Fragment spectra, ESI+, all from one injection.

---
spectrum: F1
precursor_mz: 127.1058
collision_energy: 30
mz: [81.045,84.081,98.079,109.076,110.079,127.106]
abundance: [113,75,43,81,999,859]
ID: Precursor loses NH3 to 110.079. No formula scored well. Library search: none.

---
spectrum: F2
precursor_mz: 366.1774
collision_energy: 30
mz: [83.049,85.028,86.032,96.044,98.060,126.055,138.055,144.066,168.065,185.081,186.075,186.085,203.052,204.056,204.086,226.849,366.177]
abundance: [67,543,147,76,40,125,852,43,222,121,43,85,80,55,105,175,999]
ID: Ion formula probably C15H29N2O6S+. The selected precursor is its M+1 isotope peak. Estimated probability 0.72.

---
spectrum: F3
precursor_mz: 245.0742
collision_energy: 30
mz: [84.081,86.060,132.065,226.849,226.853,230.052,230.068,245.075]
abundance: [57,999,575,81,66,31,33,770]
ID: Low-mass fragments fit 132.065 C5H10NO3+, 86.060 C4H8NO+. Ranked ion formulas (unconfirmed): C7H14N2NaO6+ (score 0.18, explains 61%). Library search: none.

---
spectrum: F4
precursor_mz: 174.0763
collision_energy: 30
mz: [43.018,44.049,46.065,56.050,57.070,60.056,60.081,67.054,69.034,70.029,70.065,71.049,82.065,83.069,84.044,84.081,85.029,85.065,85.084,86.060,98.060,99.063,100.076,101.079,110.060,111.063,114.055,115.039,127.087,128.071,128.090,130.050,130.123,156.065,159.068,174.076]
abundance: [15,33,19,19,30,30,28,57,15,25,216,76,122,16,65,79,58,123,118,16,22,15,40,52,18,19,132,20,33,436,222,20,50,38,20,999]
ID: C7H12NO4+; most likely C7H11NO4 as [M+H]+. No structure assigned. Estimated probability 0.72.
Peak formulas, by exact mass: 44.049 C2H6N+; 46.065 C2H8N+; 56.050 C3H6N+; 57.070 C4H9+; 60.081 C3H10N+; 67.054 C5H7+; 70.029 C3H4NO+; 70.065 C4H8N+; 71.049 C4H7O+; 82.065 C5H8N+; 84.044 C4H6NO+; 84.081 C5H10N+; 85.029 C4H5O2+; 85.065 C5H9O+; 98.060 C5H8NO+; 100.076 C5H10NO+; 110.060 C6H8NO+; 114.055 C5H8NO2+; 115.039 C5H7O3+; 128.071 C6H10NO2+; 130.050 C5H8NO3+; 156.065 C7H10NO3+; 174.076 C7H12NO4+ (precursor)

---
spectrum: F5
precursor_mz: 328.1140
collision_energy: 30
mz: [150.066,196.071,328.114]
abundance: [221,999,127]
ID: Ion formula probably C13H18N3O7+. Estimated probability 0.62.
Peak formulas, by exact mass: 150.066 C7H8N3O+; 196.071 C8H10N3O3+; 328.114 C13H18N3O7+ (precursor)

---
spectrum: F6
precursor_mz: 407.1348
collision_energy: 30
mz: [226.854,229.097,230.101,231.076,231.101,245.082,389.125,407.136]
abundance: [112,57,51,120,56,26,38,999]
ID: The ion is C14H25NNaO11+. The selected precursor is its M+1 isotope peak.

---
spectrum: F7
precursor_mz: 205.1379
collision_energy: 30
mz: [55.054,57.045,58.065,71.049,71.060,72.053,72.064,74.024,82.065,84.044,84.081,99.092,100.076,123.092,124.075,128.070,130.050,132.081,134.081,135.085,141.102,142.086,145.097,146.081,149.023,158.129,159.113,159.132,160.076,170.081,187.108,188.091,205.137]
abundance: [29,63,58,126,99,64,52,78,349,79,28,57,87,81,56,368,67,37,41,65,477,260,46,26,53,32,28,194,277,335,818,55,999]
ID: Precursor loses CH2O2 to 159.132. Low-mass fragments fit 100.076 C5H10NO+, 99.092 C5H11N2+, 71.060 C3H7N2+, 71.049 C4H7O+, 58.065 C3H8N+, 57.045 C2H5N2+. No formula scored well. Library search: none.

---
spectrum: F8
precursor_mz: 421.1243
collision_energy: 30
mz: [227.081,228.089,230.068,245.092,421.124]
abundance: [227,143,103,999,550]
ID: Ion formula probably C19H21N2O9+. Estimated probability 0.66.
Peak formulas, by exact mass: 227.081 C13H11N2O2+; 228.089 C13H12N2O2+•; 230.068 C12H10N2O3+•; 245.092 C13H13N2O3+; 421.124 C19H21N2O9+ (precursor)

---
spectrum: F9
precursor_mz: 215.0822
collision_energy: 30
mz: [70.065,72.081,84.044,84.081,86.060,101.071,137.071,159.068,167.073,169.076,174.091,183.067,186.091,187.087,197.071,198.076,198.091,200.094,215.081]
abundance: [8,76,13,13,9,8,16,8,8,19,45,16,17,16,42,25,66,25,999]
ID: C12H11N2O2+; most likely C12H10N2O2 as [M+H]+. No structure assigned.

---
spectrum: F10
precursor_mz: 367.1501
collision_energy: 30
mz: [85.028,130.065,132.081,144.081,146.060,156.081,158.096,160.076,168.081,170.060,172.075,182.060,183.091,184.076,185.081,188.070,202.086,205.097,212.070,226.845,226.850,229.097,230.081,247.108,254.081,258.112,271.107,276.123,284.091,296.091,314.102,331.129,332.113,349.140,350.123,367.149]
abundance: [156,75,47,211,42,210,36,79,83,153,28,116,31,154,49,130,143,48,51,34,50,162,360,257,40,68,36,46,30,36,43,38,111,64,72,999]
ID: Precursor loses NH3 to 350.123, H2O to 349.140, H2O + NH3 to 332.113, C6H10O5 to 205.097. Ranked ion formulas (unconfirmed): C17H23N2O7+ (score 0.92, explains 94%). If right, neutral C17H22N2O7, [M+H]+. If C17H23N2O7+: peaks explained: 350.123 C17H20NO7+, 349.140 C17H21N2O6+, 332.113 C17H18NO6+, 331.129 C17H19N2O5+, 314.102 C17H16NO5+, 296.091 C17H14NO4+, 284.091 C16H14NO4+, 276.123 C15H18NO4+, 271.107 C15H15N2O3+, 258.112 C15H16NO3+, 254.081 C15H12NO3+, 247.108 C13H15N2O3+, 230.081 C13H12NO3+, 229.097 C13H13N2O2+, 205.097 C11H13N2O2+, 202.086 C12H12NO2+, 188.070 C11H10NO2+, 184.076 C12H10NO+, 183.091 C12H11N2+, 182.060 C12H8NO+, 172.075 C11H10NO+, 170.060 C11H8NO+, 168.081 C12H10N+, 160.076 C10H10NO+, 158.096 C11H12N+, 156.081 C11H10N+, 146.060 C9H8NO+, 144.081 C10H10N+, 132.081 C9H10N+, 130.065 C9H8N+, 85.028 C4H5O2+. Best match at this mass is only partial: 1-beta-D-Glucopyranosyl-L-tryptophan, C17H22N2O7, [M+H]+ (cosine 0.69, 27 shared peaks).

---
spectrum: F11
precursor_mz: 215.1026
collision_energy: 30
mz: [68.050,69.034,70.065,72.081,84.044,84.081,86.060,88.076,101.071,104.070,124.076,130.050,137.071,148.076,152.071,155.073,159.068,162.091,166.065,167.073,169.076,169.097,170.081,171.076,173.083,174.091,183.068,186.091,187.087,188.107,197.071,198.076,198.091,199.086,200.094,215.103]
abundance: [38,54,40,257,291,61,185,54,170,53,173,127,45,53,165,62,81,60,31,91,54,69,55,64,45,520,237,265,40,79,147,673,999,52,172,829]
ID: Ion formula probably C9H15N2O4+. This ion alone may not settle the call.

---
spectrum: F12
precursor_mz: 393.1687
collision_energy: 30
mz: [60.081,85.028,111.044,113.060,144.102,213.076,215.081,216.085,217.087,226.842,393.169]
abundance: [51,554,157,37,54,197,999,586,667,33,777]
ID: Low-mass fragments fit 144.102 C7H14NO2+, 111.044 C6H7O2+, 85.028 C4H5O2+, 60.081 C3H10N+. No formula scored well. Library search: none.

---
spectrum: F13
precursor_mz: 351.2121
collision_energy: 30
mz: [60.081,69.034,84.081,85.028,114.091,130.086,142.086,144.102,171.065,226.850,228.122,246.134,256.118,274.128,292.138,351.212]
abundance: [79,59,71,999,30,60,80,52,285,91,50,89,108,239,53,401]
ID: Ranked ion formulas (unconfirmed): C15H31N2O7+ (score 0.54, explains 86%). If C15H31N2O7+: main product ions: 292.138 C12H22NO7+, 274.128 C12H20NO6+, 256.118 C12H18NO5+, 246.134 C11H20NO5+, 171.065 C8H11O4+, 144.102 C7H14NO2+, 142.086 C7H12NO2+, 130.086 C6H12NO2+, 85.028 C4H5O2+, 84.081 C5H10N+, 69.034 C4H5O+, 60.081 C3H10N+. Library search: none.

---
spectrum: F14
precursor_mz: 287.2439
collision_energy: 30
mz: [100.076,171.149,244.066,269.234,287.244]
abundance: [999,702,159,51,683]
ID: Likely N1,N12-Diacetylspermine, CC(=O)NCCCNCCCCNCCCNC(C)=O (C14H30N4O2, [M+H]+). Class: Carboximidic acids and derivatives. Estimated probability 0.72.
Peak formulas, by exact mass: 100.076 C5H10NO+ (piece *CCCNC(C)=O); 171.149 C9H19N2O+ (piece *CCCCNCCCNC(C)=O); 269.234 C14H29N4O+; 287.244 C14H31N4O2+ (precursor)
Ranked candidates for C14H30N4O2 [M+H]+: N1,N12-Diacetylspermine, CC(=O)NCCCNCCCCNCCCNC(C)=O (0.72); something else (0.28)

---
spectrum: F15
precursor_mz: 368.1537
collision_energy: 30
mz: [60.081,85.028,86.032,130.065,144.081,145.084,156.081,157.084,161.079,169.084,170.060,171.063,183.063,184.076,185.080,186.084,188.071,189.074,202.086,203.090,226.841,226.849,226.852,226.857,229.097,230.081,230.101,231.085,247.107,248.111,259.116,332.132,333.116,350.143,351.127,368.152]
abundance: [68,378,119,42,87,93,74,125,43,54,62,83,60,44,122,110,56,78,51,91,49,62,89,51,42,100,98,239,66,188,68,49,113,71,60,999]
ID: Ion formula probably C17H23N2O7+. The selected precursor is its M+1 isotope peak.

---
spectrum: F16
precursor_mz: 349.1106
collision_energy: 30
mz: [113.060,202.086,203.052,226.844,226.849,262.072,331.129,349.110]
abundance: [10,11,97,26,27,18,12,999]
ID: Ion formula probably C12H22NaO10+. Estimated probability 0.66.
Peak formulas, by exact mass: 113.060 C6H9O2+; 203.052 C6H12NaO6+; 349.110 C12H22NaO10+ (precursor)
Ranked candidates for C12H22O10 [M+Na]+: Neohesperidose, CC1OC(OC2C(O)OC(CO)C(O)C2O)C(O)C(O)C1O (0.33); something else (0.67)
